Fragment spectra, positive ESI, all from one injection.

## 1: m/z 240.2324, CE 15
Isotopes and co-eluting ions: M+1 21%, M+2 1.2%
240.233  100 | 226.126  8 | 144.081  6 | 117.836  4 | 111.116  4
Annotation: Tentative composition C15H30NO+. This scan alone may not settle the call. It comes off at 626 s.

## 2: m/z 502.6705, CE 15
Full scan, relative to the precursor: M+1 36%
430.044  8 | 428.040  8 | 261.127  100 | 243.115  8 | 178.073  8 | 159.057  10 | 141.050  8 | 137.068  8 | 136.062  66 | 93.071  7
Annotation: Reads as multiply charged ion. This ion alone may not settle the call. It comes off at 626 s.

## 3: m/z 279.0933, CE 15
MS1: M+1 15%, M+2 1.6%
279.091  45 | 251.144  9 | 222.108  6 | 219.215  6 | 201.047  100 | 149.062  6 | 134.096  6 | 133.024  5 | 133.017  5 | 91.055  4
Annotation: Tentatively Triphenylphosphine oxide, O=P(c1ccccc1)(c1ccccc1)c1ccccc1 (C18H15OP, [M+H]+). Class: Benzene and substituted derivatives. It comes off at 627 s.
Assigned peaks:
  279.091: C18H16OP+ (precursor)
  201.047: C12H10OP+
Candidates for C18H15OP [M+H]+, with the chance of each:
  Triphenylphosphine oxide, O=P(c1ccccc1)(c1ccccc1)c1ccccc1, p=54%
  not listed, p=46%

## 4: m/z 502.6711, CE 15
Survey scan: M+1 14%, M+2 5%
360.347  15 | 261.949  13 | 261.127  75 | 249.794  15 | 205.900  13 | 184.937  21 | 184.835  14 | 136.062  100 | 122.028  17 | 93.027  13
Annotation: Reads as multiply charged ion. This ion alone may not settle the call. It comes off at 627 s.

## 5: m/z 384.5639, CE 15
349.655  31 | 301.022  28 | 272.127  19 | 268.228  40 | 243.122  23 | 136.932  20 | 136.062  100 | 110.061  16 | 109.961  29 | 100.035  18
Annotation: No formula scored well. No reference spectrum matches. It comes off at 628 s.

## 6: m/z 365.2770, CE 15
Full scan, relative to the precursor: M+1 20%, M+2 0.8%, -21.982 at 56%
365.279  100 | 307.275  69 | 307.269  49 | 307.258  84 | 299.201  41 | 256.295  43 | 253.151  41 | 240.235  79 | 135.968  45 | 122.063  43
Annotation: [M+Na]+ of C19H38N2O3; a weak lead is Lauramidopropyl betaine, CCCCCCCCCCCC(=O)NCCC[N+](C)(C)CC(=O)[O-] or something close to it. It comes off at 628 s.

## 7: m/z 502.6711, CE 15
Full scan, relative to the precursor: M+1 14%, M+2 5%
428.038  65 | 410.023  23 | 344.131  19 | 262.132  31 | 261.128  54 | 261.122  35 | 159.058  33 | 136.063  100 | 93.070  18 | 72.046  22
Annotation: Reads as multiply charged ion. This ion alone may not settle the call. It comes off at 629 s.

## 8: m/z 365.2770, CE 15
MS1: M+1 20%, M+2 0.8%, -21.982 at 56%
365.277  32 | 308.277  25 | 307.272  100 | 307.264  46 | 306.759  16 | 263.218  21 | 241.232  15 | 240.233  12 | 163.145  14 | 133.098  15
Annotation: [M+Na]+ of C19H38N2O3; a weak lead is Lauramidopropyl betaine, CCCCCCCCCCCC(=O)NCCC[N+](C)(C)CC(=O)[O-] or something close to it. It comes off at 630 s.
Assigned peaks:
  365.277: C19H38N2NaO3+ (precursor)
  240.233: C15H30NO+
Candidates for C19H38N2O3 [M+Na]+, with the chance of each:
  Lauramidopropyl betaine, CCCCCCCCCCCC(=O)NCCC[N+](C)(C)CC(=O)[O-], p=44%
  not listed, p=56%

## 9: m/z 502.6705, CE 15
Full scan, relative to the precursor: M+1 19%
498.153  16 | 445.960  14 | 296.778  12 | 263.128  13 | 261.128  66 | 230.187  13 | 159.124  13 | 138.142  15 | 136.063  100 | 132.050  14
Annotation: Reads as multiply charged ion. This ion alone may not settle the call. It comes off at 630 s.

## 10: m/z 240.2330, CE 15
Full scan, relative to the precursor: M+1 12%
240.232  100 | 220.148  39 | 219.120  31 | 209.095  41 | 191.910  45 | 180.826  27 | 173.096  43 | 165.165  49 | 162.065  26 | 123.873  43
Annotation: Tentative composition C15H30NO+. This scan alone may not settle the call. Much of the strong signal is not assigned to this ion. It comes off at 631 s.

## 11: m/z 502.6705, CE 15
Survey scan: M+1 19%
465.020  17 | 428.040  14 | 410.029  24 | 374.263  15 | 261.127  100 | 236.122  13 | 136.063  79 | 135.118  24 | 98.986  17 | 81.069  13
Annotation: Reads as multiply charged ion. This ion alone may not settle the call. It comes off at 631 s.

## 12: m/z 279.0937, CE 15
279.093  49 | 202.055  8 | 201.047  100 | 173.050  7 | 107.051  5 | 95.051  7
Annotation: Tentatively Triphenylphosphine oxide, O=P(c1ccccc1)(c1ccccc1)c1ccccc1 (C18H15OP, [M+H]+). Class: Benzene and substituted derivatives. It comes off at 632 s.
Assigned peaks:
  279.093: C18H16OP+ (precursor)
  201.047: C12H10OP+
Candidates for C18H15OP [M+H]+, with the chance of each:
  Triphenylphosphine oxide, O=P(c1ccccc1)(c1ccccc1)c1ccccc1, p=68%
  not listed, p=32%

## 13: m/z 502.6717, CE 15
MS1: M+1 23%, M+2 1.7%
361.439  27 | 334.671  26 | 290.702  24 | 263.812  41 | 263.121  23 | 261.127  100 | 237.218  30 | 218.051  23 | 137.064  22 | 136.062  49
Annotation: Reads as multiply charged ion. This ion alone may not settle the call. It comes off at 632 s.

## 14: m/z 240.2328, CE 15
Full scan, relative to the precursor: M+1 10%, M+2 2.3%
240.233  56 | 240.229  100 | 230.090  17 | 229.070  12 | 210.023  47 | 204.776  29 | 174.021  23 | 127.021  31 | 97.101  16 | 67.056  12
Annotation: Tentative composition C15H30NO+. May be an in-source fragment. It comes off at 633 s.

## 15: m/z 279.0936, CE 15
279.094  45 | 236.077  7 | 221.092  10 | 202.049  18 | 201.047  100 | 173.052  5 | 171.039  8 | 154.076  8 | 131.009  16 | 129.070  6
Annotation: Tentatively Triphenylphosphine oxide, O=P(c1ccccc1)(c1ccccc1)c1ccccc1 (C18H15OP, [M+H]+). This scan alone may not settle the call. It comes off at 633 s.
Assigned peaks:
  279.094: C18H16OP+ (precursor)
  201.047: C12H10OP+
Candidates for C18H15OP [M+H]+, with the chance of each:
  Triphenylphosphine oxide, O=P(c1ccccc1)(c1ccccc1)c1ccccc1, p=58%
  not listed, p=42%

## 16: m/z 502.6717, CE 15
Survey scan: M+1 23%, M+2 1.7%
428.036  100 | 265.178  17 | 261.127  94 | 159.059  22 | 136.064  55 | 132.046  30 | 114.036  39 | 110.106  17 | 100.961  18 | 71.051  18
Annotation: Reads as multiply charged ion. This ion alone may not settle the call. It comes off at 633 s.

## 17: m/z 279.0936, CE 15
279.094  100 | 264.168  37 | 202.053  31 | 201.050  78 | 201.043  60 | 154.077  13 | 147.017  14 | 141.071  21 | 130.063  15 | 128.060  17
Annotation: Ion formula C18H16OP+; adduct and structure open. It comes off at 634 s.

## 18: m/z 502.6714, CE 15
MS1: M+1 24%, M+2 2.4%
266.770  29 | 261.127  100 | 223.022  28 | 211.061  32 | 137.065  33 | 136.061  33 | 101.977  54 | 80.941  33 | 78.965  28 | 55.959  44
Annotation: Reads as multiply charged ion. This ion alone may not settle the call. It comes off at 634 s.

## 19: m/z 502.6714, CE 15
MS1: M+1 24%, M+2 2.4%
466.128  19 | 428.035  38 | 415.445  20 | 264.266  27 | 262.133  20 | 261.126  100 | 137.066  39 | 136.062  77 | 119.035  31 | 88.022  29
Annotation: Reads as multiply charged ion. This ion alone may not settle the call. It comes off at 635 s.

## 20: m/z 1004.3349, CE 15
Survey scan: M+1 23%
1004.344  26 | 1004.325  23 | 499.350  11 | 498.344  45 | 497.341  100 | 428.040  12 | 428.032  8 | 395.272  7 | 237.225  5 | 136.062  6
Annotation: Likely formula C37H64N7O17P3S ([M+H]+, ion C37H65N7O17P3S+). Class: Fatty Acyls. It comes off at 635 s.
Candidates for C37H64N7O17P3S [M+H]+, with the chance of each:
  hexadecenoyl-CoA, CCCCCCC=CCCCCCCCC(=O)SCCNC(=O)CCNC(=O)C(O)C(C)(C)COP(=O)(O)OP(=O)(O)OCC1OC(n2cnc3c(N)ncnc32)C(O)C1OP(=O)(O)O, p=40%
  hexadec-11-enoyl-CoA, CCCCC=CCCCCCCCCCC(=O)SCCNC(=O)CCNC(=O)C(O)C(C)(C)COP(=O)(O)OP(=O)(O)OCC1OC(n2cnc3c(N)ncnc32)C(O)C1OP(=O)(O)O, p=7%
  not listed, p=53%

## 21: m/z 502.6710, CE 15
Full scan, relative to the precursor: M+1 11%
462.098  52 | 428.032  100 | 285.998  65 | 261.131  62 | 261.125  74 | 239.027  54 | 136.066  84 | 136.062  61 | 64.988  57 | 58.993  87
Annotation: Reads as multiply charged ion. This ion alone may not settle the call. It comes off at 636 s.

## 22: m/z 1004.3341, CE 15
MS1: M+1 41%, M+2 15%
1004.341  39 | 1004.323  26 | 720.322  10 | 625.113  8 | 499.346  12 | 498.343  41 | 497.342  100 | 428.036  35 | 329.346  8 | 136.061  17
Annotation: Likely formula C37H64N7O17P3S ([M+H]+, ion C37H65N7O17P3S+). Class: Fatty Acyls. It comes off at 636 s.
Candidates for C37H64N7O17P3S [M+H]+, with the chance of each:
  hexadecenoyl-CoA, CCCCCCC=CCCCCCCCC(=O)SCCNC(=O)CCNC(=O)C(O)C(C)(C)COP(=O)(O)OP(=O)(O)OCC1OC(n2cnc3c(N)ncnc32)C(O)C1OP(=O)(O)O, p=41%
  2-methyl-(2E)-pentadecenoyl-CoA, CCCCCCCCCCCCC=C(C)C(=O)SCCNC(=O)CCNC(=O)C(O)C(C)(C)COP(=O)(O)OP(=O)(O)OCC1OC(n2cnc3c(N)ncnc32)C(O)C1OP(=O)(O)O, p=11%
  not listed, p=48%

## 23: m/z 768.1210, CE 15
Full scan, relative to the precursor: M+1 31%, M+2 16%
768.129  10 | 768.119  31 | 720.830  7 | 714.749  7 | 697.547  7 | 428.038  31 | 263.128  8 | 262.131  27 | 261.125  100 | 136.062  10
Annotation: Likely Coenzyme a, CC(C)(COP(=O)(O)OP(=O)(O)OCC1OC(n2cnc3c(N)ncnc32)C(O)C1OP(=O)(O)O)C(O)C(=O)NCCC(=O)NCCS (C21H36N7O16P3S, [M+H]+). Class: Purine nucleotides. It comes off at 637 s.
Candidates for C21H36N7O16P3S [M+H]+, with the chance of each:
  Coenzyme a, CC(C)(COP(=O)(O)OP(=O)(O)OCC1OC(n2cnc3c(N)ncnc32)C(O)C1OP(=O)(O)O)C(O)C(=O)NCCC(=O)NCCS, p=78%
  CC(C)(COP(=O)(O)OP(=O)(O)OCC1OC(n2cnc3c(N)ncnc32)C(OP(=O)(O)O)C1O)C(O)C(=O)NCCC(=O)NCCS, p=6%
  CC(C)(COP(=O)(OCC1OC(n2cnc3c(N)ncnc32)C(O)C1OP(=O)(O)O)OP(=O)(O)O)C(O)C(=O)NCCC(=O)NCCS, p=4%
  CC(C)(CC(O)C(=O)NCCC(=O)NCCS)OP(=O)(O)OP(=O)(O)OCC1OC(n2cnc3c(N)ncnc32)C(O)C1OP(=O)(O)O, p=3%
  not listed, p=9%

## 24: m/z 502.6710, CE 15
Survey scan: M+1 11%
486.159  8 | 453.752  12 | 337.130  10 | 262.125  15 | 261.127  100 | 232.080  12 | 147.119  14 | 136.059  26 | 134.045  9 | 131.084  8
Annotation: Reads as multiply charged ion. This ion alone may not settle the call. It comes off at 637 s.

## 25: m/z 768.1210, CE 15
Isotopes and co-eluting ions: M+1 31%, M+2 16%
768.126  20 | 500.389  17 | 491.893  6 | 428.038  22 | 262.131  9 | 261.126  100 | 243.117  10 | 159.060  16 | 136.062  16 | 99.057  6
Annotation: Likely Coenzyme a, CC(C)(COP(=O)(O)OP(=O)(O)OCC1OC(n2cnc3c(N)ncnc32)C(O)C1OP(=O)(O)O)C(O)C(=O)NCCC(=O)NCCS (C21H36N7O16P3S, [M+H]+). It comes off at 638 s.
Assigned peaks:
  768.126: C21H37N7O16P3S+ (precursor)
  159.060: C6H11N2OS+
Candidates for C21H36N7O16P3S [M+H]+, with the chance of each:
  Coenzyme a, CC(C)(COP(=O)(O)OP(=O)(O)OCC1OC(n2cnc3c(N)ncnc32)C(O)C1OP(=O)(O)O)C(O)C(=O)NCCC(=O)NCCS, p=78%
  CC(C)(COP(=O)(O)OP(=O)(O)OCC1OC(n2cnc3c(N)ncnc32)C(OP(=O)(O)O)C1O)C(O)C(=O)NCCC(=O)NCCS, p=7%
  CC(C)(CC(O)C(=O)NCCC(=O)NCCS)OP(=O)(O)OP(=O)(O)OCC1OC(n2cnc3c(N)ncnc32)C(O)C1OP(=O)(O)O, p=5%
  CC(C)(COP(=O)(OCC1OC(n2cnc3c(N)ncnc32)C(O)C1OP(=O)(O)O)OP(=O)(O)O)C(O)C(=O)NCCC(=O)NCCS, p=3%
  not listed, p=7%

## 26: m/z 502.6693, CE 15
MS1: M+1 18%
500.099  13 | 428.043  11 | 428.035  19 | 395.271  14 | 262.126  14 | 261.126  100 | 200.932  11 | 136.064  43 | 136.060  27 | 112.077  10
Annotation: Reads as multiply charged ion. This ion alone may not settle the call. It comes off at 639 s.

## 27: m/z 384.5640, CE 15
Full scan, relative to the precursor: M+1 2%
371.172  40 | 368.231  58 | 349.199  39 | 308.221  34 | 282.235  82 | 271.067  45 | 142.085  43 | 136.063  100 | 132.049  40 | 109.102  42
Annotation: No formula scored well. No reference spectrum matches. It comes off at 639 s.

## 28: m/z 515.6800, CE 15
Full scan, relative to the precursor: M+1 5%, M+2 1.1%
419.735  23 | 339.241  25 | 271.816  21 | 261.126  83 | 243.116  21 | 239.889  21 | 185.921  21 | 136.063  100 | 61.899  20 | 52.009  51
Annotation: Reads as multiply charged ion. This ion alone may not settle the call. It comes off at 640 s.

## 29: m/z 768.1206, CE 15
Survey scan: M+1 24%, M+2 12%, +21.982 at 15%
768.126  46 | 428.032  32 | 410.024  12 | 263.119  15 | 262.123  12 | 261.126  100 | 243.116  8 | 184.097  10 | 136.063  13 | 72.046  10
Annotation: Likely Coenzyme a, CC(C)(COP(=O)(O)OP(=O)(O)OCC1OC(n2cnc3c(N)ncnc32)C(O)C1OP(=O)(O)O)C(O)C(=O)NCCC(=O)NCCS (C21H36N7O16P3S, [M+H]+). Class: Purine nucleotides. It comes off at 642 s.
Assigned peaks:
  768.126: C21H37N7O16P3S+ (precursor)
  72.046: C3H6NO+
Candidates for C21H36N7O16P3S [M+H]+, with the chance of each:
  Coenzyme a, CC(C)(COP(=O)(O)OP(=O)(O)OCC1OC(n2cnc3c(N)ncnc32)C(O)C1OP(=O)(O)O)C(O)C(=O)NCCC(=O)NCCS, p=78%
  CC(C)(COP(=O)(O)OP(=O)(O)OCC1OC(n2cnc3c(N)ncnc32)C(OP(=O)(O)O)C1O)C(O)C(=O)NCCC(=O)NCCS, p=8%
  CC(C)(CC(O)C(=O)NCCC(=O)NCCS)OP(=O)(O)OP(=O)(O)OCC1OC(n2cnc3c(N)ncnc32)C(O)C1OP(=O)(O)O, p=6%
  CC(C)(COP(=O)(OCC1OC(n2cnc3c(N)ncnc32)C(O)C1OP(=O)(O)O)OP(=O)(O)O)C(O)C(=O)NCCC(=O)NCCS, p=6%
  not listed, p=2%

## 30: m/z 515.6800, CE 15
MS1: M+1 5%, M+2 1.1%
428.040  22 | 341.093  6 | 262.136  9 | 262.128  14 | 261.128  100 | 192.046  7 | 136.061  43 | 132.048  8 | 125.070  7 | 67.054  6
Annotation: Reads as multiply charged ion. This ion alone may not settle the call. It comes off at 642 s.

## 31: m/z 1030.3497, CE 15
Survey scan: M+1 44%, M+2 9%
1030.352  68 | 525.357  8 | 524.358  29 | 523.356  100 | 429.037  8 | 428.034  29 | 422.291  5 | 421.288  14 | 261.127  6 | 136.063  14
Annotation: Ion formula C39H67N7O17P3S+; adduct and structure open. Much of the strong signal is not assigned to this ion. It comes off at 643 s.

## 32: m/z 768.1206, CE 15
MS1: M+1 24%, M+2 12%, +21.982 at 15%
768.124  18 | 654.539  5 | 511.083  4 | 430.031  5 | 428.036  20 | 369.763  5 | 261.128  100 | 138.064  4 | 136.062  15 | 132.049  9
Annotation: Likely formula C21H36N7O16P3S ([M+H]+, ion C21H37N7O16P3S+). Class: Purine nucleotides. It comes off at 643 s.
Assigned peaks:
  768.124: C21H37N7O16P3S+ (precursor)
  132.049: C5H10NOS+
Candidates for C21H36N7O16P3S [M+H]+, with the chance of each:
  Coenzyme a, CC(C)(COP(=O)(O)OP(=O)(O)OCC1OC(n2cnc3c(N)ncnc32)C(O)C1OP(=O)(O)O)C(O)C(=O)NCCC(=O)NCCS, p=30%
  not listed, p=70%

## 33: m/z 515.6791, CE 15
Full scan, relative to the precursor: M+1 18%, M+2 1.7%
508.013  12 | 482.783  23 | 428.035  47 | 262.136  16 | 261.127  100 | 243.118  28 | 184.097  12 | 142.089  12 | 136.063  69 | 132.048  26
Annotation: Reads as multiply charged ion. This ion alone may not settle the call. It comes off at 643 s.

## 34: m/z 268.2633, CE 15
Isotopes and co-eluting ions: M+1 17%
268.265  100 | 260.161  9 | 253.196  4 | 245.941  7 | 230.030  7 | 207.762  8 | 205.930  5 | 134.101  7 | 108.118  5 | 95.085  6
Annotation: Tentative composition C17H34NO+. This scan alone may not settle the call. It comes off at 643 s.

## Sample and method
MS platform: Waters SYNAPT G2-S
